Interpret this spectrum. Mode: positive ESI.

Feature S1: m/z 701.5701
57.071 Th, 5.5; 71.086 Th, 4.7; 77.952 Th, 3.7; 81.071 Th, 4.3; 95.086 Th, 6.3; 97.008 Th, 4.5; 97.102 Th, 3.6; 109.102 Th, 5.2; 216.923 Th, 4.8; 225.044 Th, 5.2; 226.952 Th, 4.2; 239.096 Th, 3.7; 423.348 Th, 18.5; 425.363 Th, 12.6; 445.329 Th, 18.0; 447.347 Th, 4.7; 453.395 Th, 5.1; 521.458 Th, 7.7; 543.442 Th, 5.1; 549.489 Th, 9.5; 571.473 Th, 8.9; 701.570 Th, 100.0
Likely formula C42H78O6 ([M+Na]+, ion C42H78NaO6+). Eluted at 15.5 min. CE 27.5.
Peaks:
57.071 = C4H9+
71.086 = C5H11+
81.071 = C6H9+
95.086 = C7H11+
97.102 = C7H13+
109.102 = C8H13+
445.329 = C26H46NaO4+
447.347 = C26H48NaO4+
453.395 = C28H53O4+
543.442 = C33H60NaO4+ (C9H18O2 lost)
571.473 = C35H64NaO4+ (C7H14O2 lost)
701.570 = C42H78NaO6+ precursor

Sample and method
Organism: Homo sapiens
Mass spectrometer: Thermo Q Exactive Orbitrap
Time: day 12
Extract: hexane phase
Method: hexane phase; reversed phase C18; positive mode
Treatment: adipogenic differentiation cocktail
Material: Adipocyte spheroids
Strain: TERT-hWA
Dataset: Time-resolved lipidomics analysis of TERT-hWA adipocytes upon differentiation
